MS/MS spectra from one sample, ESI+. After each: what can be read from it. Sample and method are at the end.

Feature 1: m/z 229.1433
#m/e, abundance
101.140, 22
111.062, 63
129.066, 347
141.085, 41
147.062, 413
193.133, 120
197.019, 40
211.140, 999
Ion formula probably C12H21O4+. This scan alone may not settle the call. Much of the strong signal is not assigned to this ion. RT 19.5 min.

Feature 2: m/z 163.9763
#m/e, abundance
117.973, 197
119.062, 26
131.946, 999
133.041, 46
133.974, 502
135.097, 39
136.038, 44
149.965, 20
Reads as inorganic or metal-containing ion. This scan alone may not settle the call. RT 19.3 min.

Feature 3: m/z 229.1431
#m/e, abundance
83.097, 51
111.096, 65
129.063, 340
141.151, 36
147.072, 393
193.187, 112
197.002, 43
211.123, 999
Ion formula probably C12H21O4+. This scan alone may not settle the call. Much of the strong signal is not assigned to this ion. RT 19.3 min.

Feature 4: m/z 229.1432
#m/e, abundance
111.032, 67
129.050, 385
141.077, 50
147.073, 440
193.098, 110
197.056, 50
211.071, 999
Ion formula probably C12H21O4+. This scan alone may not settle the call. Much of the strong signal is not assigned to this ion. RT 19.4 min.

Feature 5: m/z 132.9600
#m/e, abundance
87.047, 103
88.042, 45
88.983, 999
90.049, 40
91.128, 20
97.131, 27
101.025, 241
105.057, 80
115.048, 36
Reads as inorganic or metal-containing ion. This scan alone may not settle the call. RT 19.4 min.

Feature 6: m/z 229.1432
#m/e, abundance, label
83.113, 50, 
111.114, 58, 
129.078, 377, 
141.098, 47, 
147.065, 404, C6H11O4+ loss of C6H10
193.113, 114, 
197.020, 48, 
199.019, 22, 
211.133, 999, C12H19O3+ loss of H2O
C12H21O4+; most likely C12H20O4 as [M+H]+. No structure assigned. This scan alone may not settle the call. RT 19.4 min.

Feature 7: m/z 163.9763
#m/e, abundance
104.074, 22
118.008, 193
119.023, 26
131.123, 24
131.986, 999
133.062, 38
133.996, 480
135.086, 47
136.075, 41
Reads as nickel adduct ion (NiC7H6O+). This scan alone may not settle the call. RT 19.3 min.

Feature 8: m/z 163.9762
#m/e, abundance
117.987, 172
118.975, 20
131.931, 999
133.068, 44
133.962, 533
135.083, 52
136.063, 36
Reads as inorganic or metal-containing ion. This scan alone may not settle the call. RT 19.3 min.

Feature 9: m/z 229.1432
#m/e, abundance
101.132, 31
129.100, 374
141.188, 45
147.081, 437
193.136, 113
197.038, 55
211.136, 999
C12H21O4+; most likely C12H20O4 as [M+H]+. No structure assigned. RT 19.4 min.

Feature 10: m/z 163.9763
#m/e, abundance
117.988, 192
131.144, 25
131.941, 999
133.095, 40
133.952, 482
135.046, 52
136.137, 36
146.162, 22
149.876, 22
Reads as inorganic or metal-containing ion. This scan alone may not settle the call. RT 19.5 min.

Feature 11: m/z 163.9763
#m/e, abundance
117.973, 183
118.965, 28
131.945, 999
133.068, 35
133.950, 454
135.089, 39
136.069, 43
Reads as inorganic or metal-containing ion. This scan alone may not settle the call. RT 19.4 min.

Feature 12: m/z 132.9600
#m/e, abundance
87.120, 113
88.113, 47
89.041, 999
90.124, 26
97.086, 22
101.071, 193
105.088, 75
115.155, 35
Reads as inorganic or metal-containing ion. This scan alone may not settle the call. RT 19.5 min.

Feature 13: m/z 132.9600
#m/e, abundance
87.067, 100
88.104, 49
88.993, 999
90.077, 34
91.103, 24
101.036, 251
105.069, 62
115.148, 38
Reads as inorganic or metal-containing ion. This scan alone may not settle the call. RT 19.3 min.

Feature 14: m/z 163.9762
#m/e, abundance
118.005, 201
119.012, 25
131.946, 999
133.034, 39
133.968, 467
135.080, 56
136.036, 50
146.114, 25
Reads as inorganic or metal-containing ion. This scan alone may not settle the call. RT 19.3 min.

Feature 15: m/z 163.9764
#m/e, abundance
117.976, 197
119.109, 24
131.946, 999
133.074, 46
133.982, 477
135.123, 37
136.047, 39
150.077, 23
Reads as inorganic or metal-containing ion. This scan alone may not settle the call. RT 19.5 min.

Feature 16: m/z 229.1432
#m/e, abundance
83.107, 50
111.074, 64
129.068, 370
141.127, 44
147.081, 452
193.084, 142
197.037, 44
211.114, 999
Ion formula probably C12H21O4+. This scan alone may not settle the call. Much of the strong signal is not assigned to this ion. RT 19.5 min.

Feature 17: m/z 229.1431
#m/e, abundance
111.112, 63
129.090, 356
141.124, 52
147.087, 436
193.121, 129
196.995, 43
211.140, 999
Ion formula probably C12H21O4+. Much of the strong signal is not assigned to this ion. RT 19.4 min.

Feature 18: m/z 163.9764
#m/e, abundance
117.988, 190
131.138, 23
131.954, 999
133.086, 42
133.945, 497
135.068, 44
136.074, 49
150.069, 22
Reads as inorganic or metal-containing ion. RT 19.4 min.

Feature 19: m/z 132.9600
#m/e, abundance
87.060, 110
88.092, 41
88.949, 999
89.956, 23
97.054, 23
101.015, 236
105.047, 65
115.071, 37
Reads as inorganic or metal-containing ion. This scan alone may not settle the call. RT 19.3 min.

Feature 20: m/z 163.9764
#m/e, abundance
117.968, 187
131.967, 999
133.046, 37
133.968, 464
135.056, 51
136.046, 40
Reads as inorganic or metal-containing ion. This scan alone may not settle the call. RT 19.4 min.

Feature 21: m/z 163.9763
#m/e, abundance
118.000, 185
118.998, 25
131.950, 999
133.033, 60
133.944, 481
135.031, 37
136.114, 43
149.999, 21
Reads as inorganic or metal-containing ion. This scan alone may not settle the call. RT 19.4 min.

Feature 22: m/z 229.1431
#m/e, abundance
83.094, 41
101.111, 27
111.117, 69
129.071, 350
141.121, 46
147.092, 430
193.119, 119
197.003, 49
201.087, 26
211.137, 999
Ion formula probably C12H21O4+. This scan alone may not settle the call. Much of the strong signal is not assigned to this ion. RT 19.4 min.

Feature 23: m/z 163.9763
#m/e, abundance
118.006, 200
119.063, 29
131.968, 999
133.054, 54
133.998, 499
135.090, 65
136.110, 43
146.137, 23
Reads as inorganic or metal-containing ion. This scan alone may not settle the call. RT 19.4 min.

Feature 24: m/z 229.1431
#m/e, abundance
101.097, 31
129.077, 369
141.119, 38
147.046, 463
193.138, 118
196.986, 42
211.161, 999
Ion formula probably C12H21O4+. This scan alone may not settle the call. Much of the strong signal is not assigned to this ion. RT 19.3 min.

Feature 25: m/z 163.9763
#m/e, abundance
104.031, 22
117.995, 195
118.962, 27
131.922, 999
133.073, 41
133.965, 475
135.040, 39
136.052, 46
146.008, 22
Reads as inorganic or metal-containing ion. This scan alone may not settle the call. RT 19.4 min.

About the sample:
Source: Homo sapiens
Mass spectrometer: LTQ Orbitrap Velos (Thermo Scientific)
Sample: material: maternal plasma
Data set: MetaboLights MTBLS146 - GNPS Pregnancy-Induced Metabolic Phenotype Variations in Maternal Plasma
Keywords: Homo sapiens
